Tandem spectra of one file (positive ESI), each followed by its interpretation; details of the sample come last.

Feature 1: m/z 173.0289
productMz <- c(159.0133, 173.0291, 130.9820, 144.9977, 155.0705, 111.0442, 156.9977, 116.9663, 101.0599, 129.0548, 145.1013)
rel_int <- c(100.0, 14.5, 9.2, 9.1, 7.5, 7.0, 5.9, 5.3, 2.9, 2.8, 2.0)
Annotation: Unassigned. tR 13.4 min.

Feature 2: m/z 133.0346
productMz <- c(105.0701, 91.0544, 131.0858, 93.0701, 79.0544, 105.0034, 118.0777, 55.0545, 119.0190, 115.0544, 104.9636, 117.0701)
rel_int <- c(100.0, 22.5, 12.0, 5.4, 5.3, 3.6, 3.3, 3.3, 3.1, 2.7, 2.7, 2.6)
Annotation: Unassigned. tR 13.4 min.

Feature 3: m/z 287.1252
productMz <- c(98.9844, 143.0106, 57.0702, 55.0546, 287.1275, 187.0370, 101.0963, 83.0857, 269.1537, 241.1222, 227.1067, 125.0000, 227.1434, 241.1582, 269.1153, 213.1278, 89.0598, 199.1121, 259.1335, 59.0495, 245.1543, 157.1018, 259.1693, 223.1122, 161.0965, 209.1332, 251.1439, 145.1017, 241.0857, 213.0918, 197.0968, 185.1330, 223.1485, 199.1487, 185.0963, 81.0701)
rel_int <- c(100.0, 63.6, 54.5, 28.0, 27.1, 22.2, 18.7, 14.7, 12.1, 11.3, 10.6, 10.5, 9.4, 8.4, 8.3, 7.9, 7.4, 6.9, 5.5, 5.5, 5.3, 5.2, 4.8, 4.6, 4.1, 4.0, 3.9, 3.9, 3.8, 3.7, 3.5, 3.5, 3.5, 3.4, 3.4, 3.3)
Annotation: Likely formula C10H23O7P ([M+H]+, ion C10H24O7P+). Class: Organic phosphoric acids and derivatives. (p = 0.80). tR 13.4 min.
Assigned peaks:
  m/z 55.0546 C4H7+
  m/z 57.0702 C4H9+
  m/z 59.0495 C3H7O+
  m/z 83.0857 C6H11+
  m/z 89.0598 C4H9O2+ (C6H15O5P lost)
  m/z 98.9844 H4O4P+ (C10H20O3 lost)
  m/z 101.0963 C6H13O+ (C4H11O6P lost)
  m/z 125.0000 C2H6O4P+ (C8H18O3 lost)
  m/z 143.0106 C2H8O5P+ (C8H16O2 lost)
  m/z 187.0370 C4H12O6P+ (C6H12O lost)
  m/z 269.1153 C10H22O6P+ (H2O lost)
  m/z 287.1275 precursor
Possible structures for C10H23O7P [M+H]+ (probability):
  CCCCOCCOP(=O)(OCCO)OCCO (in silico) 7%
  CCCCOCCOP(=O)(O)OCCOCCO (in silico) 4%
  other 89%

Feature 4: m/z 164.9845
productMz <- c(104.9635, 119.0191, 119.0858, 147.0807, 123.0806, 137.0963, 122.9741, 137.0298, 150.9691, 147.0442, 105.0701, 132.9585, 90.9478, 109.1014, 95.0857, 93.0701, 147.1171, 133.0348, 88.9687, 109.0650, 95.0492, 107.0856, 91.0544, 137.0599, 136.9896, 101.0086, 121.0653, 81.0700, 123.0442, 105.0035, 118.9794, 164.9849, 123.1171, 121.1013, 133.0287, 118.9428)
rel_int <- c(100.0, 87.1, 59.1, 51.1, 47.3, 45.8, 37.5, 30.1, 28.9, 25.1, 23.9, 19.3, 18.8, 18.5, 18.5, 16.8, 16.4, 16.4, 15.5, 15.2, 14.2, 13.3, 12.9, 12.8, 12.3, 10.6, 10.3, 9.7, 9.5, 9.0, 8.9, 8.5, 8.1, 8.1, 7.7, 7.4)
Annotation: Probably not a sample metabolite as such: iron adduct ion, FeC3H9O4+. A better scan would help confirm this. (p = 0.95). tR 13.4 min.

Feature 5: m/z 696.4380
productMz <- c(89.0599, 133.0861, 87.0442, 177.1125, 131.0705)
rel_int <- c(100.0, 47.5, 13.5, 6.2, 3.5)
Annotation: [M+NH4]+ of C30H62O16, probably HO-PEG15-OH, OCCOCCOCCOCCOCCOCCOCCOCCOCCOCCOCCOCCOCCOCCOCCO. Class: Organooxygen compounds. (p = 0.89). tR 13.4 min.
Assigned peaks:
  m/z 87.0442 C4H7O2+
  m/z 89.0599 C4H9O2+ from *CCOCCO
  m/z 133.0861 C6H13O3+ from *CCOCCOCCO
  m/z 177.1125 C8H17O4+ from *CCOCCOCCOCCO
Possible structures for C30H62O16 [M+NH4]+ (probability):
  HO-PEG15-OH, OCCOCCOCCOCCOCCOCCOCCOCCOCCOCCOCCOCCOCCOCCOCCO 89%
  other 11%

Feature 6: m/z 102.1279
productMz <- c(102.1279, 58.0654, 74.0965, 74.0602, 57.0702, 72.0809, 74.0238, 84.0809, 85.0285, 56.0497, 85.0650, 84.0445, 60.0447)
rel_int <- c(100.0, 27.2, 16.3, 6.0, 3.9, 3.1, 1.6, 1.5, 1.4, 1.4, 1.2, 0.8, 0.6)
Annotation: Tentatively Triethylamine, CCN(CC)CC (C6H15N, [M+H]+). Class: Organonitrogen compounds. (p = 0.55). tR 13.4 min.
Assigned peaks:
  m/z 57.0702 C4H9+ (C2H7N lost)
  m/z 58.0654 C3H8N+ (C3H8 lost)
  m/z 72.0809 C4H10N+ (C2H6 lost)
  m/z 74.0965 C4H12N+ (C2H4 lost)
  m/z 102.1279 precursor
Possible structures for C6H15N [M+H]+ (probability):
  Triethylamine, CCN(CC)CC 55%
  other 45%

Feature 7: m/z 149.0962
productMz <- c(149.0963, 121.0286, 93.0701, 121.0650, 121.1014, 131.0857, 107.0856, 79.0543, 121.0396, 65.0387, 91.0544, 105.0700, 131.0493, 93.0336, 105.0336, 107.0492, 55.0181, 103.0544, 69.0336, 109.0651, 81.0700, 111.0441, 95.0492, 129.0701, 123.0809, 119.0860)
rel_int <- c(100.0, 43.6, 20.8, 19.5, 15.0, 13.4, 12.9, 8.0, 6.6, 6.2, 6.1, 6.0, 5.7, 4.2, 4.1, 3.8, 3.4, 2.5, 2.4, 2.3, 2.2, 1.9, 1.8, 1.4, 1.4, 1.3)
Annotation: Ion formula C10H13O+; adduct and structure open. (p = 1.00). tR 13.4 min.
Assigned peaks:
  m/z 55.0181 C3H3O+ (C7H10 lost)
  m/z 65.0387 C5H5+ (C5H8O lost)
  m/z 69.0336 C4H5O+ (C6H8 lost)
  m/z 79.0543 C6H7+ (C4H6O lost)
  m/z 81.0700 C6H9+ (C4H4O lost)
  m/z 91.0544 C7H7+ (C3H6O lost)
  m/z 93.0336 C6H5O+ (C4H8 lost)
  m/z 93.0701 C7H9+ (C3H4O lost)
  m/z 95.0492 C6H7O+ (C4H6 lost)
  m/z 103.0544 C8H7+ (C2H6O lost)
  m/z 105.0336 C7H5O+ (C3H8 lost)
  m/z 105.0700 C8H9+ (C2H4O lost)
  m/z 107.0492 C7H7O+ (C3H6 lost)
  m/z 107.0856 C8H11+ (C2H2O lost)
  m/z 109.0651 C7H9O+ (C3H4 lost)
  m/z 121.0650 C8H9O+ (C2H4 lost)
  m/z 121.1014 C9H13+ (CO lost)
  m/z 131.0857 C10H11+ (H2O lost)
  m/z 149.0963 precursor

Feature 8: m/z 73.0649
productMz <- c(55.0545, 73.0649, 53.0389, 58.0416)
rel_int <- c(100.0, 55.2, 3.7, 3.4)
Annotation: Likely formula C4H8O ([M+H]+, ion C4H9O+). Class: Organooxygen compounds. (p = 0.95). tR 13.5 min.
Assigned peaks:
  m/z 55.0545 C4H7+ (H2O lost)
  m/z 73.0649 precursor
Possible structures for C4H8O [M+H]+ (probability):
  Butanone, CCC(C)=O 47%
  2-methylpropanal, CC(C)C=O 11%
  other 42%

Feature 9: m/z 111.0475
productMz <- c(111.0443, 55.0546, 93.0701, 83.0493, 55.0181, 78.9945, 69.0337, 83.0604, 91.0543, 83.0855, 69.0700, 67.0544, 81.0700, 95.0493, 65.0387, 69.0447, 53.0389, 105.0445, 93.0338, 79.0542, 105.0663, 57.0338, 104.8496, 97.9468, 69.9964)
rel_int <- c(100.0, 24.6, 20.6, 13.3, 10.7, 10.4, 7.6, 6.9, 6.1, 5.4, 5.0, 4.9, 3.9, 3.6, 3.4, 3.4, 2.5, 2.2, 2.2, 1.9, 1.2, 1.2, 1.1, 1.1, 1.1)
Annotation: Unknown. tR 13.4 min.

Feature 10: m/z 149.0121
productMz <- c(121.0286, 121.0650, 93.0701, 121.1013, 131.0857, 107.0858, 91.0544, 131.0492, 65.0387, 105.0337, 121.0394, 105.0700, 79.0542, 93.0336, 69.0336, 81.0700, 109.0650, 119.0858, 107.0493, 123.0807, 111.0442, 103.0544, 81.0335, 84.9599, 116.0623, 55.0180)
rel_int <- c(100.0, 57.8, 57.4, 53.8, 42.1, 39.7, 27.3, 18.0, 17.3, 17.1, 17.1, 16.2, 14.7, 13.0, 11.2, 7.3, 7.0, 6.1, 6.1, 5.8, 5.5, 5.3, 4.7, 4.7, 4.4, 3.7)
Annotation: Fragments with one fitting formula: 69.0336 C4H5O+. tR 13.4 min.

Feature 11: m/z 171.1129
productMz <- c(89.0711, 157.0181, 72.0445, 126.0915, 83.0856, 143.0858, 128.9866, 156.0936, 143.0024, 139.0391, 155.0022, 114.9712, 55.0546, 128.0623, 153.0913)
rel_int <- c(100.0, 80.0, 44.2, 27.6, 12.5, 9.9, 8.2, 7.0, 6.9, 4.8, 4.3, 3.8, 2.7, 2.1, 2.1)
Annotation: Best ion formula, uncertain: C8H15N2O2+. (p = 0.51). tR 13.4 min.
Assigned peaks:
  m/z 72.0445 C3H6NO+ (C5H9NO lost)
  m/z 83.0856 C6H11+ (C2H4N2O2 lost)
  m/z 89.0711 C3H9N2O+ (C5H6O lost)
  m/z 126.0915 C7H12NO+ (CH3NO lost)

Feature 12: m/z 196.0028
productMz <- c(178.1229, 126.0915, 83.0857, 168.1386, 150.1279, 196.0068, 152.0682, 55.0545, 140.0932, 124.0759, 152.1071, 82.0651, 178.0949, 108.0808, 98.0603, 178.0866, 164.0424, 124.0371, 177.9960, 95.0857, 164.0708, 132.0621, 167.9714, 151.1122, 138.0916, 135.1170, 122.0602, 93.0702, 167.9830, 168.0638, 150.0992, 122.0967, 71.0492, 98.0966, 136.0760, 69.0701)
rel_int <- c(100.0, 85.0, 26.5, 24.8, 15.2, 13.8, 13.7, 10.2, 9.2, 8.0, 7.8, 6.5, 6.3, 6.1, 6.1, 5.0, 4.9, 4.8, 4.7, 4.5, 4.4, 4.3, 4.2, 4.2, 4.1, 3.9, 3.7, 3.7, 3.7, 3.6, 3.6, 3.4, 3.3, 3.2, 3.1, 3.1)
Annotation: Probably not a sample metabolite as such: iron adduct ion, FeC4H12O5+. A better scan would help confirm this. (p = 0.95). tR 13.4 min.

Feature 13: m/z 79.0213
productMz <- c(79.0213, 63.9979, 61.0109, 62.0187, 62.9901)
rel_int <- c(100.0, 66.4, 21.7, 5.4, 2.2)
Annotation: [M+H]+ of C2H6OS: Dimethyl sulfoxide, C[S+](C)[O-]. (p = 0.90). tR 13.5 min.
Assigned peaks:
  m/z 61.0109 C2H5S+ (H2O lost)
  m/z 79.0213 precursor
Possible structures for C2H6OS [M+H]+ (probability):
  Dimethyl sulfoxide, C[S+](C)[O-] 90%
  other 10%

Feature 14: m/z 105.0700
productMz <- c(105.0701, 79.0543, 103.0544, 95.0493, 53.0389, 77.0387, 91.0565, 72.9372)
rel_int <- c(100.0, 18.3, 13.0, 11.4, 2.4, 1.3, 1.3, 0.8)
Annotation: Ion formula C8H9+; adduct and structure open. tR 13.4 min.

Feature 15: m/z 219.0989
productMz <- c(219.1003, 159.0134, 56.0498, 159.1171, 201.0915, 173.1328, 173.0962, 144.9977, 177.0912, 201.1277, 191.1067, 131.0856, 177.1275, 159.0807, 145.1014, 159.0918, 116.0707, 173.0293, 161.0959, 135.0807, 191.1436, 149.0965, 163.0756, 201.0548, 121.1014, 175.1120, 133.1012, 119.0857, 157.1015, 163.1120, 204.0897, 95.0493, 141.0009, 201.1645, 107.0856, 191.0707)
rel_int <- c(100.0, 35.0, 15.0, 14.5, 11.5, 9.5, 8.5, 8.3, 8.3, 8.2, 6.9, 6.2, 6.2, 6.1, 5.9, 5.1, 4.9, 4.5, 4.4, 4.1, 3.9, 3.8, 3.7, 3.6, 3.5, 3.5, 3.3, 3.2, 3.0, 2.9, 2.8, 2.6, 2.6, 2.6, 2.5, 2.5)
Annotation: Ion formula C11H16NaO3+; adduct and structure open. Another ion of the same compound would help confirm this. tR 13.4 min.

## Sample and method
Instrument: Q Exactive HF
Study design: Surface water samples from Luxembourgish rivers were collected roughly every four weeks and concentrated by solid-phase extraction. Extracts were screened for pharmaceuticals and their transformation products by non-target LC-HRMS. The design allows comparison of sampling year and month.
Method: LC-HRMS Q Exactive HF, positive mode
Setting: river, Luxembourg monitoring
Extract: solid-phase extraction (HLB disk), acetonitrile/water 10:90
Material: river surface water
Title: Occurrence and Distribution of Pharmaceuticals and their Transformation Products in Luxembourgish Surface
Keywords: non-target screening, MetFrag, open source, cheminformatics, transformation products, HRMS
